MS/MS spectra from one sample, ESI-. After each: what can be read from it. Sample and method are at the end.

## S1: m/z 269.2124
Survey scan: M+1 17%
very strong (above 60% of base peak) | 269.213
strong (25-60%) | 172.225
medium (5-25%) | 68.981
Tentative composition C16H29O3-. This scan alone may not settle the call. Retention 8.8 min. CE 77.

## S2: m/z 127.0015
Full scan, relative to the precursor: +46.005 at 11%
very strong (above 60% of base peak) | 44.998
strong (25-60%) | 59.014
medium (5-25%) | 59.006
Reads as salt cluster ion (C3H4O4Na-). This scan alone may not settle the call. Estimated probability 0.95. Retention 8.7 min. CE 77.

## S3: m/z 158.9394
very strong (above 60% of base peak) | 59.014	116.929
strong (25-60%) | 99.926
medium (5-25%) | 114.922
Reads as inorganic or metal-containing ion. Estimated probability 0.80. The spectrum may be mixed. Retention 8.7 min. CE 77.

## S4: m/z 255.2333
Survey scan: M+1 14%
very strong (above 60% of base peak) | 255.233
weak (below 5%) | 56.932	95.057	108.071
Composition C16H31O2-; not identified further. Retention 8.7 min. CE 77.

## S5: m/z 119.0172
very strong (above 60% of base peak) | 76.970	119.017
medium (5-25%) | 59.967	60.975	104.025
Tentative composition C4H7O2S-. Class: Sulfonyls. Estimated probability 0.51. The spectrum may be mixed. Retention 8.6 min. CE 77.
Peak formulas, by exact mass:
- 60.975 CHOS- loss of C3H6O
- 76.970 CHO2S- loss of C3H6
- 119.017 precursor

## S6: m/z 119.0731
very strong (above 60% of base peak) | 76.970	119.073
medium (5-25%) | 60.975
Reads as inorganic or metal-containing ion. Estimated probability 0.80. The spectrum may be mixed. Retention 8.7 min. CE 77.

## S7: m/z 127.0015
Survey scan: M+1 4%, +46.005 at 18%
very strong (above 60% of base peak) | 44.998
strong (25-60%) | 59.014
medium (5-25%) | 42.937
Reads as salt cluster ion (C3H4O4Na-). This scan alone may not settle the call. Estimated probability 0.95. Retention 8.6 min. CE 77.

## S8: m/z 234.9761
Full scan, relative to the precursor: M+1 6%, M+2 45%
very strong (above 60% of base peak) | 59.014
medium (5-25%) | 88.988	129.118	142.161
Reads as inorganic or metal-containing ion. This scan alone may not settle the call. Estimated probability 0.78. Retention 8.7 min. CE 77.

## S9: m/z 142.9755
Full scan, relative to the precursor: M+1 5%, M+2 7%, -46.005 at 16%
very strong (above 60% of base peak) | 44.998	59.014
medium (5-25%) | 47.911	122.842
Reads as salt cluster ion (C3H4O4K-). This scan alone may not settle the call. Estimated probability 0.95. Retention 8.7 min. CE 77.

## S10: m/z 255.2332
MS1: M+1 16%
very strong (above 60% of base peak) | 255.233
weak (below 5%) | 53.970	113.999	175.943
Composition C16H31O2-; not identified further. Retention 8.8 min. CE 77.

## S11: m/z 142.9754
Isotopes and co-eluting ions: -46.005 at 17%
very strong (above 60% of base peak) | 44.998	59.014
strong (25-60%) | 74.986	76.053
Reads as salt cluster ion (C3H4O4K-). This scan alone may not settle the call. Estimated probability 0.95. Retention 8.7 min. CE 77.

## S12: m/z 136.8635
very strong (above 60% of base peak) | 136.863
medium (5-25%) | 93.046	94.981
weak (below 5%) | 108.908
Reads as inorganic or metal-containing ion. This scan alone may not settle the call. Estimated probability 0.78. The spectrum may be mixed. Retention 8.7 min. CE 77.

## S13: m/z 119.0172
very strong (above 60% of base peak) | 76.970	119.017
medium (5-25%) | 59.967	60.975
Tentative composition C4H7O2S-. Class: Sulfonyls. Estimated probability 0.51. The spectrum may be mixed. Retention 8.7 min. CE 77.
Peak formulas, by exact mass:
- 60.975 CHOS- loss of C3H6O
- 76.970 CHO2S- loss of C3H6
- 119.017 precursor

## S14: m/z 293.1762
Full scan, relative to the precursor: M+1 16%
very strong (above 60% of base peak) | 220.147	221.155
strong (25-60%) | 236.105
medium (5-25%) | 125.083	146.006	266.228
Candidate ion formulas, none certain: C17H25O4- 0.88. Retention 8.7 min. CE 77.

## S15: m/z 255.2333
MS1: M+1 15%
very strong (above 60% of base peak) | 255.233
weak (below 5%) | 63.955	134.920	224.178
Composition C16H31O2-; not identified further. Retention 8.6 min. CE 77.

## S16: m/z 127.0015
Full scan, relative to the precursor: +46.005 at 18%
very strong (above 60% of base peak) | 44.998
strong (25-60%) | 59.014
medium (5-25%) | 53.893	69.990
Reads as salt cluster ion (C3H4O4Na-). This scan alone may not settle the call. Estimated probability 0.95. Retention 8.7 min. CE 77.

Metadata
Source: Escherichia coli
MS platform: Thermo Orbitrap Exploris 240
Preparation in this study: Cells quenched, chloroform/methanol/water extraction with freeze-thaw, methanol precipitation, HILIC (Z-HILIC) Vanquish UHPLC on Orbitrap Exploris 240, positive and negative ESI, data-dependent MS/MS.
This injection: material: bacterial cell pellet; strain: clinical isolate; dose: 4x MIC; time: 2 h
Dataset: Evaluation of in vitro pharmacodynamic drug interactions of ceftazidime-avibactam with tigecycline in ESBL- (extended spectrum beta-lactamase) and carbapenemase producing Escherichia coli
